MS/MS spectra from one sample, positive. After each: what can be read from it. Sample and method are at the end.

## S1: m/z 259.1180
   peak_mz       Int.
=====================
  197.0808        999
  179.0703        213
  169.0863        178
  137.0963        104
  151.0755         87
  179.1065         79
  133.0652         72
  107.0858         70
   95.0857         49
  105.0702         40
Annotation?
Formula candidates: C12H19O6+ (92% of fragment height). Top candidate: [M+H]+ of C12H18O6. Under C12H19O6+: assigned ions: 197.0808 C10H13O4+, 179.1065 C11H15O2+, 179.0703 C10H11O3+, 169.0863 C9H13O3+, 151.0755 C9H11O2+, 137.0963 C9H13O+, 133.0652 C9H9O+, 107.0858 C8H11+, 105.0702 C8H9+, 95.0857 C7H11+. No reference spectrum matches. Elutes at 275 s.

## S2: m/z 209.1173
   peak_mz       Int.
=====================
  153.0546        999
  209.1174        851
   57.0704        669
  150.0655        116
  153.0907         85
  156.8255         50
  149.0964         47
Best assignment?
Likely formula C12H16O3 ([M+H]+, ion C12H17O3+). Elutes at 286 s.
Assigned peaks: 57.0704 C4H9+ (loss of C8H8O3); 149.0964 C10H13O+ (loss of C2H4O2); 153.0546 C8H9O3+ (loss of C4H8); 153.0907 C9H13O2+ (loss of C3H4O); 209.1174 C12H17O3+ (precursor)
Structure candidates for C12H16O3 [M+H]+, most likely first: 2-methylpropyl 4-methoxybenzoate, COc1ccc(C(=O)OCC(C)C)cc1, p=0.16; butyl 4-methoxybenzoate, CCCCOC(=O)c1ccc(OC)cc1, p=0.06; Benzoic acid, 3-methoxy-, butyl ester, CCCCOC(=O)c1cccc(OC)c1, p=0.03; none of these, p=0.75

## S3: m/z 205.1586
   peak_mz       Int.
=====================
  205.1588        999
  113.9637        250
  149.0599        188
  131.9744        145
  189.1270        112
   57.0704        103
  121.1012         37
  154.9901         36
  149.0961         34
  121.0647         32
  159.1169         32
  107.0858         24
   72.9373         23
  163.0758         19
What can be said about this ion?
Ion formula probably C14H21O+. Elutes at 300 s.

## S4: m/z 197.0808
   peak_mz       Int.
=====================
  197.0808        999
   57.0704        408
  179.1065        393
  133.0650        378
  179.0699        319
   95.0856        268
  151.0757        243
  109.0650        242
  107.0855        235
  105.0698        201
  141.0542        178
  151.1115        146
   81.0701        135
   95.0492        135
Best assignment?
Likely Cantharidin, CC12C(=O)OC(=O)C1(C)C1CCC2O1 (C10H12O4, [M+H]+). Elutes at 324 s.
Assigned peaks: 57.0704 C4H9+ (loss of C6H4O4); 81.0701 C6H9+ (loss of C4H4O4); 95.0492 C6H7O+ (loss of C4H6O3); 95.0856 C7H11+ (loss of C3H2O4); 105.0698 C8H9+ (loss of C2H4O4); 107.0855 C8H11+ (loss of C2H2O4); 109.0650 C7H9O+ (loss of C3H4O3); 133.0650 C9H9O+ (loss of CH2O2 + H2O); 141.0542 C7H9O3+ (loss of C3H4O); 151.0757 C9H11O2+ (loss of CH2O2); 179.0699 C10H11O3+ (loss of H2O); 197.0808 C10H13O4+ (precursor)
Structure candidates for C10H12O4 [M+H]+, most likely first: Cantharidin, CC12C(=O)OC(=O)C1(C)C1CCC2O1, p=0.77; 1,6-dimethyl-4,10-dioxatricyclo[5.2.1.02,6]decane-3,5-dione, CC12CCC(O1)C1(C)C(=O)OC(=O)C21, p=0.06; none of these, p=0.17

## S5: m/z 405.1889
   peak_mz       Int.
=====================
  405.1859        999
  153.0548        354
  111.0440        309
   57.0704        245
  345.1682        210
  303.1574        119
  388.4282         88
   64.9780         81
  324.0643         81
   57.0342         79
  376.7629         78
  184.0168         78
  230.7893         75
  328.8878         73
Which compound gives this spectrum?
Neutral losses: C2H4O2 to 345.1682. Small ions: 153.0548 C8H9O3+, 111.0440 C6H7O2+, 57.0704 C4H9+. No formula scored well. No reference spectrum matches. Elutes at 344 s.

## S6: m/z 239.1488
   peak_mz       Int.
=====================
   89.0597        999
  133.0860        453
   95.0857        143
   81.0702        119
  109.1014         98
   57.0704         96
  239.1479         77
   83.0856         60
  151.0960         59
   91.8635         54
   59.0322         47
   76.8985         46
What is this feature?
[M+H]+ of C10H22O6; best candidate, uncertain: pentaethylene glycol, OCCOCCOCCOCCOCCO. Elutes at 355 s.
Assigned peaks: 57.0704 C4H9+ (loss of C6H14O6); 81.0702 C6H9+ (loss of C4H14O6); 83.0856 C6H11+ (loss of C4H12O6); 89.0597 C4H9O2+ (loss of C6H14O4); 95.0857 C7H11+ (loss of C3H12O6); 109.1014 C8H13+ (loss of C2H10O6); 133.0860 C6H13O3+ (loss of C4H10O3); 151.0960 C6H15O4+ (loss of C4H8O2); 239.1479 C10H23O6+ (precursor)
Structure candidates for C10H22O6 [M+H]+, most likely first: pentaethylene glycol, OCCOCCOCCOCCOCCO, p=0.58; none of these, p=0.42

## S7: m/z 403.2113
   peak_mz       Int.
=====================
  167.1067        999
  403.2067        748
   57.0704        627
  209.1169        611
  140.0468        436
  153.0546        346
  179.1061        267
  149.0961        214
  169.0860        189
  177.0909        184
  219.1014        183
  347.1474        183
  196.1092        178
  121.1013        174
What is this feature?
Small ions: 169.0860 C9H13O3+, 167.1067 C10H15O2+, 153.0546 C8H9O3+, 149.0961 C10H13O+, 121.1013 C9H13+. No formula scored well. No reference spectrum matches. Elutes at 378 s.

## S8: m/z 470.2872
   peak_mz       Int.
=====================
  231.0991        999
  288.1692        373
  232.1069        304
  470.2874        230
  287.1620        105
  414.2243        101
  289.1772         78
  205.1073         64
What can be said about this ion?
Ion formula probably C26H41NNaO5+. Another ion of the same compound would help confirm this. Elutes at 382 s.
Assigned peaks: 205.1073 C9H17O5+; 231.0991 C12H16NaO3+; 232.1069 C12H17NaO3+•; 287.1620 C16H24NaO3+ (loss of C10H17NO2); 288.1692 C16H25NaO3+•; 289.1772 C16H26NaO3+ (loss of C10H15NO2); 414.2243 C22H33NNaO5+ (loss of C4H8); 470.2874 C26H41NNaO5+ (precursor)

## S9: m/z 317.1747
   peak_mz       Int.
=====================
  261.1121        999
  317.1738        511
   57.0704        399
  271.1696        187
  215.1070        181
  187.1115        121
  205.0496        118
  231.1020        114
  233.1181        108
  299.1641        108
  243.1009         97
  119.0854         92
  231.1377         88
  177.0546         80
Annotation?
Likely formula C19H24O4 ([M+H]+, ion C19H25O4+). Elutes at 395 s.
Assigned peaks: 57.0704 C4H9+; 119.0854 C9H11+ (loss of C10H14O4); 177.0546 C10H9O3+ (loss of C9H16O); 187.1115 C13H15O+ (loss of C6H10O3); 205.0496 C11H9O4+ (loss of C8H16); 215.1070 C14H15O2+ (loss of C5H10O2); 231.1020 C14H15O3+ (loss of C5H10O); 231.1377 C15H19O2+ (loss of C4H6O2); 233.1181 C14H17O3+ (loss of C5H8O); 243.1009 C15H15O3+ (loss of C4H10O); 261.1121 C15H17O4+ (loss of C4H8); 271.1696 C18H23O2+ (loss of CH2O2); 299.1641 C19H23O3+ (loss of H2O); 317.1738 C19H25O4+ (precursor)

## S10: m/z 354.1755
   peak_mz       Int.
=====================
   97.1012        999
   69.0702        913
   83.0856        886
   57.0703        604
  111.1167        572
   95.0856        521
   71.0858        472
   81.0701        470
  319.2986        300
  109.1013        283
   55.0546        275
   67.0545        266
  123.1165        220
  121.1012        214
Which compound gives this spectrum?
Ion formula probably C14H28NO9+. This spectrum alone may not be enough to confirm it. Elutes at 402 s.
Assigned peaks: 55.0546 C4H7+; 57.0703 C4H9+; 67.0545 C5H7+; 69.0702 C5H9+; 71.0858 C5H11+; 81.0701 C6H9+; 83.0856 C6H11+; 95.0856 C7H11+; 97.1012 C7H13+; 109.1013 C8H13+; 111.1167 C8H15+; 121.1012 C9H13+; 123.1165 C9H15+

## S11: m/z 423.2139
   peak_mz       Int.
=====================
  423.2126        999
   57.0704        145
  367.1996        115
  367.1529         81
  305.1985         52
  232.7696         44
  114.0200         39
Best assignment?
Ion formula C24H32NaO5+; adduct and structure open. Another ion of the same compound would help confirm this. Elutes at 407 s.

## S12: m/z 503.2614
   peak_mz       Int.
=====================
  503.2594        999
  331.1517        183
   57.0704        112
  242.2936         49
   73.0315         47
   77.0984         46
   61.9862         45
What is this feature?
Ion formula probably C26H40NaO8+. Elutes at 413 s.
Assigned peaks: 57.0704 C4H9+; 331.1517 C17H24NaO5+ (loss of C9H16O3); 503.2594 C26H40NaO8+ (precursor)

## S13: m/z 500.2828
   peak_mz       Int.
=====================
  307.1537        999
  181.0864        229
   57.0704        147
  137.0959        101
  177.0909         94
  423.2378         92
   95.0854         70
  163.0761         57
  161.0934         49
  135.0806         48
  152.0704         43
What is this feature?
Small ions: 137.0959 C9H13O+, 95.0854 C7H11+. No formula scored well. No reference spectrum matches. Elutes at 431 s.

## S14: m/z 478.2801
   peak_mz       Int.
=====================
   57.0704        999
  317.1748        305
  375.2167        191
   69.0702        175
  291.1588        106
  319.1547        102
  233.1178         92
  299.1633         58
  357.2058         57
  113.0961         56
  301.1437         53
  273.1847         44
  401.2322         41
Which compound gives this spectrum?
Likely formula C26H36O7 ([M+NH4]+, ion C26H40NO7+). Elutes at 431 s.
Assigned peaks: 57.0704 C4H9+; 69.0702 C5H9+; 113.0961 C7H13O+; 233.1178 C14H17O3+; 273.1847 C18H25O2+; 291.1588 C17H23O4+ (loss of C9H17NO3); 299.1633 C19H23O3+ (loss of C7H17NO4); 301.1437 C18H21O4+ (loss of C8H19NO3); 317.1748 C19H25O4+ (loss of C7H15NO3); 319.1547 C18H23O5+ (loss of C8H17NO2); 357.2058 C22H29O4+ (loss of C4H11NO3); 375.2167 C22H31O5+ (loss of C4H9NO2); 401.2322 C24H33O5+ (loss of C2H7NO2)

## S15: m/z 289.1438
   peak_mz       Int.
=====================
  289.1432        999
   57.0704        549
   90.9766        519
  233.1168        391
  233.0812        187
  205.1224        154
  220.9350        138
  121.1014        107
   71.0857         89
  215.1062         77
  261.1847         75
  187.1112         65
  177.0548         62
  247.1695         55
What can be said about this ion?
Neutral losses: C4H8 to 233.0812. Small ions: 121.1014 C9H13+, 71.0857 C5H11+. No formula scored well. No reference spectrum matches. Elutes at 438 s.

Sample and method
Source given for the study: environmental samples
Mass spectrometer: Q Exactive
Run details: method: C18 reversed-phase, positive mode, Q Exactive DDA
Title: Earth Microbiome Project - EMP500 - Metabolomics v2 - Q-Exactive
